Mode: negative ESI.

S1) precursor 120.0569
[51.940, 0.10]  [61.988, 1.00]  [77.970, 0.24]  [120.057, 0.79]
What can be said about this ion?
Composition C6H6N3-; not identified further. A better scan would help confirm this. Some main peaks are unassigned, so the spectrum may be mixed. The spectrum may be mixed. It comes off at 0.5 min. Collision energy 77.

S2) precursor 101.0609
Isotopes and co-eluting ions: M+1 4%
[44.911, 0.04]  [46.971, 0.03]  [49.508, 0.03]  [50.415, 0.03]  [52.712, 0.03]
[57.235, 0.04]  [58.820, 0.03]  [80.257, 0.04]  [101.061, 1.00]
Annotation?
Composition C5H9O2-; not identified further. A better scan would help confirm this. It comes off at 0.5 min. Collision energy 77.

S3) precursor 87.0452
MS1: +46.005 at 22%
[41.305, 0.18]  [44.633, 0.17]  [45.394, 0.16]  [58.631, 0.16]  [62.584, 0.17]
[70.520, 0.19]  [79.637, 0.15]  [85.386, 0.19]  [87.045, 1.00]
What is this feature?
Tentative composition C4H7O2-. A better scan would help confirm this. Some main peaks are unassigned, so the spectrum may be mixed. It comes off at 0.5 min. Collision energy 77.

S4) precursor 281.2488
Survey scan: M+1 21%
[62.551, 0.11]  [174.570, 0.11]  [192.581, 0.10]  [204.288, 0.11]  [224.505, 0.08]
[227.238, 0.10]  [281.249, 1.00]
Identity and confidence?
Tentative composition C18H33O2-. A better scan would help confirm this. It comes off at 0.5 min. Collision energy 77.

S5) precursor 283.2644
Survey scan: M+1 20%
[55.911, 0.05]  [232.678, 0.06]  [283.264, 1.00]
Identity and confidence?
Tentative composition C18H35O2-. A better scan would help confirm this. It comes off at 0.5 min. Collision energy 77.

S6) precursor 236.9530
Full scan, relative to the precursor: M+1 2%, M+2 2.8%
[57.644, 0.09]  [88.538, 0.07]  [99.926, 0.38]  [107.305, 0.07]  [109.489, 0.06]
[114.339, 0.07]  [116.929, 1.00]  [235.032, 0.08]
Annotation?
Likely inorganic or metal-containing ion. A better scan would help confirm this. It comes off at 0.5 min. Collision energy 77.

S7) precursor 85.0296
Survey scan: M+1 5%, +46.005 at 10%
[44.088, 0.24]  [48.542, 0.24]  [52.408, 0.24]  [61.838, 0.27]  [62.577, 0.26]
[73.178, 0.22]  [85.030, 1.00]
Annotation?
Tentative composition C4H5O2-. A better scan would help confirm this. Some main peaks are unassigned, so the spectrum may be mixed. It comes off at 0.5 min. Collision energy 77.

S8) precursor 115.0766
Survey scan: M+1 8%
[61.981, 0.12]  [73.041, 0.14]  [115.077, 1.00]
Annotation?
Composition C6H11O2-; not identified further. A better scan would help confirm this. It comes off at 0.5 min. Collision energy 77.

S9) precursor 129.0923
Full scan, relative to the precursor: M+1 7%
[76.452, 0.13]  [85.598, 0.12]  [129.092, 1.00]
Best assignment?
Composition C7H13O2-; not identified further. A better scan would help confirm this. It comes off at 0.5 min. Collision energy 77.

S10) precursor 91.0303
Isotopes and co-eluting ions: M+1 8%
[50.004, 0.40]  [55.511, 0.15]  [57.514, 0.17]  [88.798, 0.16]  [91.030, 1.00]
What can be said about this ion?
Composition C5H3N2-; not identified further. A better scan would help confirm this. It comes off at 0.5 min. Collision energy 77.

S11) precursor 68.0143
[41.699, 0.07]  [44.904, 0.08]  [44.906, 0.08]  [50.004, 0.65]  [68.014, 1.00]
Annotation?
Ion C3H2NO-, likely [M-H]- of C3H3NO; structure open. It comes off at 0.5 min. Collision energy 77.
Peaks:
50.004 = C3N-
68.014 = C3H2NO- (precursor)

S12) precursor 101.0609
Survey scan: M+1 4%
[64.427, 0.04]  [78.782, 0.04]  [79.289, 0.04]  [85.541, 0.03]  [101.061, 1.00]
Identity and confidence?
Composition C5H9O2-; not identified further. A better scan would help confirm this. It comes off at 0.5 min. Collision energy 77.

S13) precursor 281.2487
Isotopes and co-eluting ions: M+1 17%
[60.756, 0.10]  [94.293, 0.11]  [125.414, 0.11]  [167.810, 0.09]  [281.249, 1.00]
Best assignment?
Tentative composition C18H33O2-. A better scan would help confirm this. It comes off at 0.5 min. Collision energy 77.

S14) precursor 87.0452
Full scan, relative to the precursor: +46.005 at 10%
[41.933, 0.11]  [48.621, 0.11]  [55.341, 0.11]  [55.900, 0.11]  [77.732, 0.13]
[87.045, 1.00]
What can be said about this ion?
Tentative composition C4H7O2-. A better scan would help confirm this. It comes off at 0.5 min. Collision energy 77.

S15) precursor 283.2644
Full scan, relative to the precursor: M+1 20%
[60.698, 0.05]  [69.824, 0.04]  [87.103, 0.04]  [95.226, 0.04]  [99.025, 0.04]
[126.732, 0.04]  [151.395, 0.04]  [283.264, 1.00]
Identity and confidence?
Composition C18H35O2-; not identified further. A better scan would help confirm this. It comes off at 0.5 min. Collision energy 77.

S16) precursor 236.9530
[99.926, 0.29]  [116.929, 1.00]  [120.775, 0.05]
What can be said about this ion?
Likely inorganic or metal-containing ion. A better scan would help confirm this. It comes off at 0.5 min. Collision energy 77.

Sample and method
Sample origin: Escherichia coli
Mass spectrometer: Thermo Orbitrap Exploris 240
Run details: treatment: untreated growth control; time: 2 h; strain: clinical isolate; material: bacterial cell pellet; timepoint: 2h; sample source: E coli bacteria medium supernatant
Dataset: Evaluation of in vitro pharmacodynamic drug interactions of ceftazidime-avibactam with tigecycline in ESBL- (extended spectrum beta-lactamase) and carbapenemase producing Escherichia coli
